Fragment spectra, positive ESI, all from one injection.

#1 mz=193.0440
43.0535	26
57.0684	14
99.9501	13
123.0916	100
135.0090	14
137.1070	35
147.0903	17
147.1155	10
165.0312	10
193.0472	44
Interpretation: No annotation. It comes off at 2.6 min.

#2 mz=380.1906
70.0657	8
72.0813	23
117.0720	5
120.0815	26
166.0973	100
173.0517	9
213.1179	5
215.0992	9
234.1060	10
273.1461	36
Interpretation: By mass alone: 120.0815 C8H10N+, 72.0813 C4H10N+, 70.0657 C4H8N+. Commonly read as 120.0815 (phenylalanine immonium), though other structures fit. It comes off at 2.6 min.

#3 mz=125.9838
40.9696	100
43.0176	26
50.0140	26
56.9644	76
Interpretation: Likely inorganic or metal-containing ion. This scan alone may not settle the call. It comes off at 2.5 min.

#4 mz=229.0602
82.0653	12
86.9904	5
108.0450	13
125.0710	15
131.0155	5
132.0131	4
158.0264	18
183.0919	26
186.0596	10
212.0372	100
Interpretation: By mass alone: 108.0450 C6H6NO+, 82.0653 C5H8N+. It comes off at 2.6 min.

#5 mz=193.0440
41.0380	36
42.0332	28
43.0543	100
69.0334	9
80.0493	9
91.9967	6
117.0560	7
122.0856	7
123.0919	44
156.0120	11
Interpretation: By mass alone: 80.0493 C5H6N+, 42.0332 C2H4N+, 41.0380 C3H5+. It comes off at 2.5 min.

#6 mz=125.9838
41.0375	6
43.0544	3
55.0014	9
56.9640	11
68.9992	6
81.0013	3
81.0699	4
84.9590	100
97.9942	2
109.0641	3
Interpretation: Likely inorganic or metal-containing ion. This scan alone may not settle the call. It comes off at 2.6 min.

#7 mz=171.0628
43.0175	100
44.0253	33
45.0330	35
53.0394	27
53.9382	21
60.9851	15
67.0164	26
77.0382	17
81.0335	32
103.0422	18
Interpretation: By mass alone: 45.0330 C2H5O+, 43.0175 C2H3O+. It comes off at 2.6 min.

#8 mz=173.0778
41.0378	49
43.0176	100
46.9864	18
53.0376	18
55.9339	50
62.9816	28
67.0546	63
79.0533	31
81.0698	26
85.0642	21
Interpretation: Unassigned. It comes off at 2.6 min.

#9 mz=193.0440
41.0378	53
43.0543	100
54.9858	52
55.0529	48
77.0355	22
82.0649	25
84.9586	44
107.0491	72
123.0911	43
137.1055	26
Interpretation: By mass alone: 41.0378 C3H5+. It comes off at 2.5 min.

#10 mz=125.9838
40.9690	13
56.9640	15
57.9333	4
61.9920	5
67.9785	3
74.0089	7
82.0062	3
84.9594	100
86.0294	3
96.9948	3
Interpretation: Likely inorganic or metal-containing ion. This scan alone may not settle the call. It comes off at 2.5 min.

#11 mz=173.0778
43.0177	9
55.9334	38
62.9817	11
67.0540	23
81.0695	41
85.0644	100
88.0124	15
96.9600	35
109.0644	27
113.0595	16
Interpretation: No confident match or formula. It comes off at 2.6 min.

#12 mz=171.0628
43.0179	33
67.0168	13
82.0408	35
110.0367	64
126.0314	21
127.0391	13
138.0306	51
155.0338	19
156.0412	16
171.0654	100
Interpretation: C8H11O4+; most likely C8H10O4 as [M+H]+. No structure assigned. It comes off at 2.5 min.
Peaks:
- 43.0179 C2H3O+
- 67.0168 C4H3O+
- 110.0367 C6H6O2+•
- 126.0314 C6H6O3+•
- 127.0391 C6H7O3+ (loss of C2H4O)
- 138.0306 C7H6O3+•
- 155.0338 C7H7O4+ (loss of CH4)
- 156.0412 C7H8O4+•
- 171.0654 precursor

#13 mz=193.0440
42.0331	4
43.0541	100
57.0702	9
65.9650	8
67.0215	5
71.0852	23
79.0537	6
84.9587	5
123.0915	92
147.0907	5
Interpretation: By mass alone: 79.0537 C6H7+. It comes off at 2.5 min.

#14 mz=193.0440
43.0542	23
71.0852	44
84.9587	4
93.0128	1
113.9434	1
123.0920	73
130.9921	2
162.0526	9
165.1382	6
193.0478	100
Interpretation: Unassigned. It comes off at 2.5 min.

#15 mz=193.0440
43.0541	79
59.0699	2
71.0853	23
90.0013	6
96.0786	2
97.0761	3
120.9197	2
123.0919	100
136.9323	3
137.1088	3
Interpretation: No annotation. It comes off at 2.5 min.

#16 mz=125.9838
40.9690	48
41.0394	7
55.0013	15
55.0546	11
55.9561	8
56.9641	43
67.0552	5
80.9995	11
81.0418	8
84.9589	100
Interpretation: Likely inorganic or metal-containing ion. This scan alone may not settle the call. It comes off at 2.6 min.

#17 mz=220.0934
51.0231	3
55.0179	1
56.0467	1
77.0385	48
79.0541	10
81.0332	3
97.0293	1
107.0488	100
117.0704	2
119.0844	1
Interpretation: By mass alone: 79.0541 C6H7+, 77.0385 C6H5+. It comes off at 2.6 min.

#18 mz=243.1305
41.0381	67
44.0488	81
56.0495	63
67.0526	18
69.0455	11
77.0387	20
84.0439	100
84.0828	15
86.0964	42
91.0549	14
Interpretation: By mass alone: 86.0964 C5H12N+, 56.0495 C3H6N+, 44.0488 C2H6N+, 41.0381 C3H5+. Commonly read as 86.0964 (leucine or isoleucine immonium), though other structures fit. It comes off at 2.6 min.

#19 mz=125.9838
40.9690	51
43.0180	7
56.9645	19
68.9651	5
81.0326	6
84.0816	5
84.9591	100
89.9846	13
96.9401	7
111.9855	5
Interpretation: Likely inorganic or metal-containing ion. This scan alone may not settle the call. It comes off at 2.5 min.

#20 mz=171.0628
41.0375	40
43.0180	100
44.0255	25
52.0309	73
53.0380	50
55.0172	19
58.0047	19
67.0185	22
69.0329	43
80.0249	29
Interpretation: By mass alone: 55.0172 C3H3O+, 53.0380 C4H5+, 43.0180 C2H3O+, 41.0375 C3H5+. It comes off at 2.5 min.

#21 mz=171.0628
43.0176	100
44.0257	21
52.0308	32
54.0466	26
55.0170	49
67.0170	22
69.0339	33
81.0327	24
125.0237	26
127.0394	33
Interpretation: By mass alone: 127.0394 C6H7O3+, 125.0237 C6H5O3+, 55.0170 C3H3O+, 43.0176 C2H3O+. It comes off at 2.5 min.

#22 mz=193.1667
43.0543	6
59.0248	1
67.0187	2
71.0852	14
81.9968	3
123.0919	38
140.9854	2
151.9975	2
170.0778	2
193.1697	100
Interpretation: C12H21N2+; most likely C12H20N2 as [M+H]+. No structure assigned. It comes off at 2.5 min.
Peaks:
- 43.0543 C3H7+
- 71.0852 C5H11+
- 123.0919 C7H11N2+ (loss of C5H10)
- 193.1697 precursor

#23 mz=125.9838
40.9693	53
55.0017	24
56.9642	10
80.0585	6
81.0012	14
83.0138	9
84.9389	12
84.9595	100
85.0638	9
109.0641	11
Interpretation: Likely inorganic or metal-containing ion. This scan alone may not settle the call. It comes off at 2.6 min.

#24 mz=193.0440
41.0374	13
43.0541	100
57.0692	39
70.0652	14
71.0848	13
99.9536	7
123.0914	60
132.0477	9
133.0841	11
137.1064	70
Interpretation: By mass alone: 41.0374 C3H5+. It comes off at 2.6 min.

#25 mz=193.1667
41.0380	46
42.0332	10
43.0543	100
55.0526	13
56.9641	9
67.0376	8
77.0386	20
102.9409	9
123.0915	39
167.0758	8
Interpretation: By mass alone: 43.0543 C3H7+, 42.0332 C2H4N+, 41.0380 C3H5+. It comes off at 2.5 min.

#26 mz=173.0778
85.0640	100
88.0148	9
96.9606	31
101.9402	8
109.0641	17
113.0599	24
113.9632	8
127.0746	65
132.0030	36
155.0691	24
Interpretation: C8H13O4+; most likely C8H12O4 as [M+H]+. No structure assigned. It comes off at 2.6 min.
Peaks:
- 85.0640 C5H9O+ (loss of C3H4O3)
- 109.0641 C7H9O+ (loss of CH2O2 + H2O)
- 113.0599 C6H9O2+ (loss of C2H4O2)
- 127.0746 C7H11O2+ (loss of CH2O2)
- 155.0691 C8H11O3+ (loss of H2O)

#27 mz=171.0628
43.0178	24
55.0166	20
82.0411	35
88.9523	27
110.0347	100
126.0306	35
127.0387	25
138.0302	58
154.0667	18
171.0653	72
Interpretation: C8H11O4+; most likely C8H10O4 as [M+H]+. No structure assigned. It comes off at 2.6 min.
Peaks:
- 43.0178 C2H3O+
- 126.0306 C6H6O3+•
- 127.0387 C6H7O3+ (loss of C2H4O)
- 138.0302 C7H6O3+•
- 171.0653 precursor

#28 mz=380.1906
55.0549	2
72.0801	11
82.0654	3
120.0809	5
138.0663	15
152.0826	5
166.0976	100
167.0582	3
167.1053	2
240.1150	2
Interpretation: By mass alone: 120.0809 C8H10N+, 72.0801 C4H10N+. It comes off at 2.6 min.

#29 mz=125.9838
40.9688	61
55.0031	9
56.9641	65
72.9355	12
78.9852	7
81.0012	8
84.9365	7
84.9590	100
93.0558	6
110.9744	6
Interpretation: Likely inorganic or metal-containing ion. It comes off at 2.6 min.

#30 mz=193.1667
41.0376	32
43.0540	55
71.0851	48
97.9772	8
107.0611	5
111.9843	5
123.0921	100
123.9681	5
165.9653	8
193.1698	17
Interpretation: C12H21N2+; most likely C12H20N2 as [M+H]+. No structure assigned. It comes off at 2.5 min.
Peaks:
- 41.0376 C3H5+
- 43.0540 C3H7+
- 71.0851 C5H11+
- 107.0611 C6H7N2+ (loss of C6H14)
- 123.0921 C7H11N2+ (loss of C5H10)
- 193.1698 precursor

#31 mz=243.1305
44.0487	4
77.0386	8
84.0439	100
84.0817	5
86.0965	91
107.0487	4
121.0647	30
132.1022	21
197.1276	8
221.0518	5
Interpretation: C11H19N2O4+; most likely C11H18N2O4 as [M+H]+. No structure assigned. It comes off at 2.6 min.
Peaks:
- 44.0487 C2H6N+
- 77.0386 C6H5+
- 84.0439 C4H6NO+
- 84.0817 C5H10N+
- 86.0965 C5H12N+
- 107.0487 C7H7O+
- 121.0647 C8H9O+
- 132.1022 C6H14NO2+
- 197.1276 C10H17N2O2+ (loss of CH2O2)
Possible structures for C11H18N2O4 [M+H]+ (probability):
- 26% Pyroglutamylleucine, CC(C)CC(NC(=O)C1CCC(=O)N1)C(=O)O
- 74% not listed

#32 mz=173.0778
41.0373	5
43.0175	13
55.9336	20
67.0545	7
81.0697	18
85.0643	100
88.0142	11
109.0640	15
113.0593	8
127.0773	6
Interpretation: Unassigned. It comes off at 2.6 min.

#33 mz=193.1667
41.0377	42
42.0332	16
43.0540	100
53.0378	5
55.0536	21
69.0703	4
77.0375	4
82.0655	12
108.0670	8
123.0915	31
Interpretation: By mass alone: 55.0536 C4H7+, 43.0540 C3H7+, 42.0332 C2H4N+, 41.0377 C3H5+. It comes off at 2.6 min.

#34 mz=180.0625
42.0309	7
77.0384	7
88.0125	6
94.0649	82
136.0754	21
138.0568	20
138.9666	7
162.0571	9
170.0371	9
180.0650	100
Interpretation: By mass alone: 94.0649 C6H8N+. It comes off at 2.5 min.

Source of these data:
Species: Penicillium atrosanguineum
MS platform: 6545 Q-TOF LC/MS
Study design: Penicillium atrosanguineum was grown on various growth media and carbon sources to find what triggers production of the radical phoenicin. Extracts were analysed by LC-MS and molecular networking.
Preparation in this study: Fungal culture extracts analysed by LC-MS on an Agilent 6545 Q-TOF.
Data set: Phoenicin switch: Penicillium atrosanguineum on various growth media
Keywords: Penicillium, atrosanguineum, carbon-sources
